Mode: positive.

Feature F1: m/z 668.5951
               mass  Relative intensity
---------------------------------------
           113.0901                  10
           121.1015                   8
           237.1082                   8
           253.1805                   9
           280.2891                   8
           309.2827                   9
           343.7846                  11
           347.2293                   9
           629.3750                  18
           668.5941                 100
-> Ion formula probably C42H79NNaO3+. Another ion of the same compound would help confirm this. Retention 11.6 min.

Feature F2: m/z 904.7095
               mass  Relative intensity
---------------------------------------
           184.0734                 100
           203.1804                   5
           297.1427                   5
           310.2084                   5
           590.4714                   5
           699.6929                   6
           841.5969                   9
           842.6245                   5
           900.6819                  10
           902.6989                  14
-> Tentatively the lipid PC O-46:6 (C54H98NO7P, [M+H]+). A better scan would help confirm this. Retention 11.6 min.
Peak formulas, by exact mass: 184.0734: C5H15NO4P+

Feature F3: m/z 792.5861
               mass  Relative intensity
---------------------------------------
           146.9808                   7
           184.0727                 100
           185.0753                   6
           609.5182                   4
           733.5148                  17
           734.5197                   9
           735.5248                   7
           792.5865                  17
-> Tentatively the lipid PC O-38:6 (C46H82NO7P, [M+H]+). A better scan would help confirm this. Retention 12.9 min.
Peak formulas, by exact mass: 792.5865: precursor; 733.5148: C43H74O7P+ (loss of C3H9N); 184.0727: C5H15NO4P+

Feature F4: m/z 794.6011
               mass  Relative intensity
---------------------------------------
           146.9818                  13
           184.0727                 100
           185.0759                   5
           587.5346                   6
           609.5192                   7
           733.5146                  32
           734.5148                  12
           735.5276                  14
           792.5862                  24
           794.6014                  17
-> Tentatively the lipid PC O-38:5 (C46H84NO7P, [M+H]+). A better scan would help confirm this. Retention 12.6 min.
Peak formulas, by exact mass: 794.6014: precursor; 735.5276: C43H76O7P+ (loss of C3H9N); 609.5192: C34H74O6P+; 184.0727: C5H15NO4P+

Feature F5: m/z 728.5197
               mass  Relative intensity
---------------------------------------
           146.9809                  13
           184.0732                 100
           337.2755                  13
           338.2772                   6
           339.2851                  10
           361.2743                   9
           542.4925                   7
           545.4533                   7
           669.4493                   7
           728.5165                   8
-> Ion C40H75NO8P+, likely [M+H]+ of C40H74NO8P; structure open. Likely class: Glycerophospholipids. Retention 12.6 min.
Peak formulas, by exact mass: 728.5165: precursor; 669.4493: C37H66O8P+ (loss of C3H9N); 545.4533: C35H61O4+; 542.4925: C36H64NO2+; 361.2743: C23H37O3+; 337.2755: C24H35N+•; 184.0732: C5H15NO4P+

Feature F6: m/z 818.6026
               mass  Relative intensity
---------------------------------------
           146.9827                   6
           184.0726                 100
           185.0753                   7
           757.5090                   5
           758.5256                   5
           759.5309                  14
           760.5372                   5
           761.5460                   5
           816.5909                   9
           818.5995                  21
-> Ion C48H85NO7P+, likely [M+H]+ of C48H84NO7P; structure open. Likely class: Glycerophospholipids. A better scan would help confirm this. Retention 12.5 min.
Peak formulas, by exact mass: 818.5995: precursor; 761.5460: C45H78O7P+ (loss of C3H7N); 759.5309: C45H76O7P+ (loss of C3H9N); 184.0726: C5H15NO4P+

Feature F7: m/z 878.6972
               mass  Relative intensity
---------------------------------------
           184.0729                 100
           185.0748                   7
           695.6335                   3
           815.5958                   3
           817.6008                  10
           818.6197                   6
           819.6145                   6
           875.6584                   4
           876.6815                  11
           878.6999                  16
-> Ion C52H97NO7P+, likely [M+H]+ of C52H96NO7P; structure open. Retention 11.3 min.
Peak formulas, by exact mass: 878.6999: precursor; 184.0729: C5H15NO4P+

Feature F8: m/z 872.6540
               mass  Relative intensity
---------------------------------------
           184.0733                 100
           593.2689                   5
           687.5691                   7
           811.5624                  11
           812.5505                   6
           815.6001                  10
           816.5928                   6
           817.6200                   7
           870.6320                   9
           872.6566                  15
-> Tentatively the lipid PC 44:6 (C52H92NO8P, [M+H-H2O]+). A better scan would help confirm this. Retention 12.6 min.
Peak formulas, by exact mass: 872.6566: precursor; 184.0733: C5H15NO4P+

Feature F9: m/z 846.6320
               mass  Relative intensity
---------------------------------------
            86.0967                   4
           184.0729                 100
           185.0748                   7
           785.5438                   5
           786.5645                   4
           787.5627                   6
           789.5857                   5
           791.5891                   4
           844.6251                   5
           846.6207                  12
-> Tentatively the lipid PC O-42:7 (C50H88NO7P, [M+H]+). A better scan would help confirm this. Retention 12.1 min.
Peak formulas, by exact mass: 787.5627: C47H80O7P+ (loss of C3H9N); 184.0729: C5H15NO4P+

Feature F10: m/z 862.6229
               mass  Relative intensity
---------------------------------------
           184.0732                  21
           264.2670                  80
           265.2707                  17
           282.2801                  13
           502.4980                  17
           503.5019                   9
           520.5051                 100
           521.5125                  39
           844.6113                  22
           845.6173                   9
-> Tentatively the lipid Hex2Cer 34:1;O2 (C46H87NO13, [M+H]+). Retention 11.4 min.

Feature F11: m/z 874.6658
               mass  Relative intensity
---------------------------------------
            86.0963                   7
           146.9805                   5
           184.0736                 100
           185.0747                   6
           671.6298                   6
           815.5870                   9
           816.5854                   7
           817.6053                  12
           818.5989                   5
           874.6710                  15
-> Tentatively the lipid PC O-44:7 (C52H92NO7P, [M+H]+). A better scan would help confirm this. Retention 11.4 min.
Peak formulas, by exact mass: 874.6710: precursor; 817.6053: C49H86O7P+ (loss of C3H7N); 816.5854: C48H83NO7P+ (loss of C4H10); 671.6298: C45H83O3+; 184.0736: C5H15NO4P+; 86.0963: C5H12N+

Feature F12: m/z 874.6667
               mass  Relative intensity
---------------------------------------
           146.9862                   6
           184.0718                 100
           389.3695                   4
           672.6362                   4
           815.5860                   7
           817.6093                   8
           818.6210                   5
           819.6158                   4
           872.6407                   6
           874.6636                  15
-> Ion formula probably C52H93NO7P+. A better scan would help confirm this. Retention 12.1 min.
Peak formulas, by exact mass: 874.6636: precursor; 817.6093: C49H86O7P+ (loss of C3H7N); 184.0718: C9H12O4+•

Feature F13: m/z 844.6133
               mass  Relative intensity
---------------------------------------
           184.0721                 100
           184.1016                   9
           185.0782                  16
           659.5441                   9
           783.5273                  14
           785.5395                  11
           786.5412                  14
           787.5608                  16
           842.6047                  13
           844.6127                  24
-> Ion formula probably C48H88NNaO7P+. Retention 12.4 min.
Peak formulas, by exact mass: 844.6127: precursor; 787.5608: C45H81NaO7P+ (loss of C3H7N); 786.5412: C44H78NNaO7P+ (loss of C4H10)

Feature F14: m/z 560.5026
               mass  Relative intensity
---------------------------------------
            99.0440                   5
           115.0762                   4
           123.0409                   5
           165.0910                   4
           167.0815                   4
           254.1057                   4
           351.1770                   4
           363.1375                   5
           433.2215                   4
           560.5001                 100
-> Composition C34H67NNaO3+; not identified further. Another ion of the same compound would help confirm this. Retention 12.7 min.

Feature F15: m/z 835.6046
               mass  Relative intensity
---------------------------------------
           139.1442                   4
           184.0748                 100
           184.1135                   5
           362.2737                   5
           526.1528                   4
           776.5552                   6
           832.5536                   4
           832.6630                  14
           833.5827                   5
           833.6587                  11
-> Likely the lipid PC 40:6 (C48H84NO8P, [M+H]+). The selected precursor is its M+1 isotope peak. Retention 11.9 min.

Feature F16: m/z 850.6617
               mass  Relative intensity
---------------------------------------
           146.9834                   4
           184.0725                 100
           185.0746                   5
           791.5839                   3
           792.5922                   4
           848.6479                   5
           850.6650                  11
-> Ion C50H93NO7P+, likely [M+H]+ of C50H92NO7P; structure open. Retention 12.3 min.
Peak formulas, by exact mass: 850.6650: precursor; 184.0725: C5H15NO4P+

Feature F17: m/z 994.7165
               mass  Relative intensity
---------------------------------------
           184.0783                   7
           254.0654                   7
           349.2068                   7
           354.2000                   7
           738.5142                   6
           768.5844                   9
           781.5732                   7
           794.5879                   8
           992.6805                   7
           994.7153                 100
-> Likely the lipid Hex2Cer 42:2;O2 (C54H101NO13, [M+Na]+). Another ion of the same compound would help confirm this. Retention 11.1 min.
Peak formulas, by exact mass: 994.7153: precursor; 738.5142: C41H72NO10+; 254.0654: C11H12NO6+

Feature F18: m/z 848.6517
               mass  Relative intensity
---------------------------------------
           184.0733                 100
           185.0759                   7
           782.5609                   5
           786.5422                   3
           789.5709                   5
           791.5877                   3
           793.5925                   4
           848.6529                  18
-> Tentatively the lipid PC O-42:6 (C50H90NO7P, [M+H]+). A better scan would help confirm this. Retention 12.9 min.
Peak formulas, by exact mass: 848.6529: precursor; 184.0733: C5H15NO4P+

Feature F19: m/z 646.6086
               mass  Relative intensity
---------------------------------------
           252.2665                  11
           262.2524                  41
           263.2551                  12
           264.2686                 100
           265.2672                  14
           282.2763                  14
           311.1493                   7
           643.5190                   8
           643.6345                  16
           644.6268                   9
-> Likely the lipid Cer 42:3;O2 (C42H79NO3, [M+H]+). A better scan would help confirm this. Retention 11.5 min.
Peak formulas, by exact mass: 264.2686: C18H34N+; 262.2524: C18H32N+

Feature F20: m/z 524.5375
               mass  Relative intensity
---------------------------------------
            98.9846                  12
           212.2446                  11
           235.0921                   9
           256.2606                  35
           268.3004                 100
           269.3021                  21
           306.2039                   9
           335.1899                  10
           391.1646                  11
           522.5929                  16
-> Composition C34H70NO2+; not identified further. A better scan would help confirm this. Much of the strong signal is not assigned to this ion. Retention 11.7 min.

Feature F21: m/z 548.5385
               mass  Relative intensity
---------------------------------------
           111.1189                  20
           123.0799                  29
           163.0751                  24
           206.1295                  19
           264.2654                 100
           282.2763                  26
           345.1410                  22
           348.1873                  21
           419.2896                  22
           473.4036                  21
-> Ion formula probably C36H70NO2+. Much of the strong signal is not assigned to this ion. Retention 11.4 min.

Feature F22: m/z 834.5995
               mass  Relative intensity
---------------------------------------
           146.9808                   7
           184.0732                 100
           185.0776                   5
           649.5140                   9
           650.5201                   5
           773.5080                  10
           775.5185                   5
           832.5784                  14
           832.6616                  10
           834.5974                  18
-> Ion C48H85NO8P+, likely [M+H]+ of C48H84NO8P; structure open. Likely class: Glycerophospholipids. Retention 12.0 min.
Peak formulas, by exact mass: 834.5974: precursor; 649.5140: C36H74O7P+; 184.0732: C5H15NO4P+

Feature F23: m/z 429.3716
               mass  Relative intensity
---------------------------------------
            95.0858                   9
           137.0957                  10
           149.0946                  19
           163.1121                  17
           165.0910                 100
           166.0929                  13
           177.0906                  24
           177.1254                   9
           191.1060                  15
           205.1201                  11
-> Ion C29H49O2+, likely [M+H]+ of C29H48O2; structure open. Likely class: Prenol lipids. Retention 11.8 min.
Structure candidates for C29H48O2 [M+H]+, most likely first: C=C(C)CCCC(C)CCCC(C)CCCC1(C)CCc2c(C)c(O)c(C)c(C)c2O1, p=0.30; C=C(C)C(CCC(C)CCCC(C)C)CCC1(C)CCc2c(C)c(O)c(C)c(C)c2O1, p=0.03; none of these, p=0.67
Peak formulas, by exact mass: 191.1060: C12H15O2+; 177.0906: C11H13O2+; 165.0910: C10H13O2+; 163.1121: C11H15O+; 137.0957: C9H13O+; 95.0858: C7H11+

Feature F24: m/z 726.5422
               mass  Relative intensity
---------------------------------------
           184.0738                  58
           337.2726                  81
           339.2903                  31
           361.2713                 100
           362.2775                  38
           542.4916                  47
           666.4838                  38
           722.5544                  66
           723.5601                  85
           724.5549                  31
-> Ion formula probably C41H77NO7P+. Likely class: Glycerophospholipids. Retention 11.5 min.
Peak formulas, by exact mass: 666.4838: C38H69NO6P+ (loss of C3H8O); 542.4916: C36H64NO2+; 361.2713: C23H37O3+; 339.2903: C24H37N+•; 337.2726: C21H37O3+; 184.0738: C5H15NO4P+

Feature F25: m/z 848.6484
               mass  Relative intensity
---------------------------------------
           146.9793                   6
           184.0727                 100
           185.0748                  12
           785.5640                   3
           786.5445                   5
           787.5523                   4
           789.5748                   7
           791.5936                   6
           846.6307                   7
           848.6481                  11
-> Tentatively the lipid PC O-42:6 (C50H90NO7P, [M+H]+). A better scan would help confirm this. Retention 12.4 min.
Peak formulas, by exact mass: 848.6481: precursor; 791.5936: C47H84O7P+ (loss of C3H7N); 789.5748: C47H82O7P+ (loss of C3H9N); 184.0727: C5H15NO4P+

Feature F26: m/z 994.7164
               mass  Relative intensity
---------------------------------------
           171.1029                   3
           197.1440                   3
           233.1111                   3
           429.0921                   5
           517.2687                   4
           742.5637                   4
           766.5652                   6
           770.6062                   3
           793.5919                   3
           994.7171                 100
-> Likely the lipid Hex2Cer 42:2;O2 (C54H101NO13, [M+Na]+). Another ion of the same compound would help confirm this. Retention 12.7 min.
Peak formulas, by exact mass: 994.7171: precursor; 766.5652: C40H80NO12+; 742.5637: C38H80NO12+; 171.1029: C12H13N+•

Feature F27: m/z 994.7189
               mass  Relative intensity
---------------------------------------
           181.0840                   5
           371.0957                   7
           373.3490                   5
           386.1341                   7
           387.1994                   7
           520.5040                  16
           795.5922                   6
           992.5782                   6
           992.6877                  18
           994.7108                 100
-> Ion formula probably C54H101NNaO13+. Another ion of the same compound would help confirm this. Retention 11.7 min.

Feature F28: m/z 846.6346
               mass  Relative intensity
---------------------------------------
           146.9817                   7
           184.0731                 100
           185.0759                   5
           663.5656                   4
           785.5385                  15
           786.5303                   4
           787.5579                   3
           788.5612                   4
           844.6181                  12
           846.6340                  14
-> Likely the lipid PC O-42:7 (C50H88NO7P, [M+H]+). Retention 11.4 min.
Peak formulas, by exact mass: 846.6340: precursor; 184.0731: C5H15NO4P+

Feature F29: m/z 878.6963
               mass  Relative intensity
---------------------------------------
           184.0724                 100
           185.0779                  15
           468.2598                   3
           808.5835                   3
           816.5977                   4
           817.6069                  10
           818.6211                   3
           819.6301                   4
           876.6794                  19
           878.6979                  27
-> Ion formula probably C52H97NO7P+. A better scan would help confirm this. Retention 12.5 min.
Peak formulas, by exact mass: 878.6979: precursor; 184.0724: C5H15NO4P+

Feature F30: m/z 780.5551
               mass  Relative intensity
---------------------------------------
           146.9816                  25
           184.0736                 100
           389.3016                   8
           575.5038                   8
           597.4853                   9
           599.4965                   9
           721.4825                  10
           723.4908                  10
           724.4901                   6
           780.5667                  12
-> Ion C44H79NO8P+, likely [M+H]+ of C44H78NO8P; structure open. Likely class: Glycerophospholipids. A better scan would help confirm this. Retention 12.8 min.
Peak formulas, by exact mass: 724.4901: C40H71NO8P+ (loss of C4H8); 184.0736: C5H15NO4P+

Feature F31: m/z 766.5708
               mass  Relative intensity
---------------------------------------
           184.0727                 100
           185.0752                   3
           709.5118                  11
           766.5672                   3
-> Ion formula probably C44H81NO7P+. Likely class: Glycerophospholipids. Retention 11.4 min.
Peak formulas, by exact mass: 766.5672: precursor; 709.5118: C41H74O7P+ (loss of C3H7N); 184.0727: C5H15NO4P+

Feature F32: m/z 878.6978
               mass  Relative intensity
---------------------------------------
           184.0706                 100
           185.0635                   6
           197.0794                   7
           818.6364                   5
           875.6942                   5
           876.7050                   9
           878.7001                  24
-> Ion formula probably C52H97NO7P+. Retention 11.9 min.

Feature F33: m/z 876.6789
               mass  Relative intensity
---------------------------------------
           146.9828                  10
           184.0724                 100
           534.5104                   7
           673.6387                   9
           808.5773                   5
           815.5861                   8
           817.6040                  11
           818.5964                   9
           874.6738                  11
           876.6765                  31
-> Tentatively the lipid PC O-44:6 (C52H94NO7P, [M+H]+). A better scan would help confirm this. Retention 12.5 min.
Peak formulas, by exact mass: 876.6765: precursor; 184.0724: C5H15NO4P+; 146.9828: C4H4O4P+

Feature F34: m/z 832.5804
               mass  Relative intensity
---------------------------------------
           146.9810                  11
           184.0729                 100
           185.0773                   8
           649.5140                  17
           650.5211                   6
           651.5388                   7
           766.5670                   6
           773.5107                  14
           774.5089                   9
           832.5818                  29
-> Ion formula probably C46H84NNaO8P+. Likely class: Glycerophospholipids. Retention 12.5 min.
Peak formulas, by exact mass: 832.5818: precursor; 766.5670: C42H82NNaO7P+ (loss of C4H2O); 650.5211: C37H74NNaO4P+; 146.9810: C2H5NaO4P+

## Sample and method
Organism or sample type: Homo sapiens
Instrument: maXis
Preparation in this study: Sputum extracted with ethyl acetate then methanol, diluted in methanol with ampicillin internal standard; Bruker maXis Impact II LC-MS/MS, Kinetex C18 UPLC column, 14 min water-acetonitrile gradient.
Material: sputum
Method: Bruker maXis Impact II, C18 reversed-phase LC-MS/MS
Extract: ethyl acetate and methanol
Clinical group: cystic fibrosis
Data set: Longitudinal CF Sputum Samples
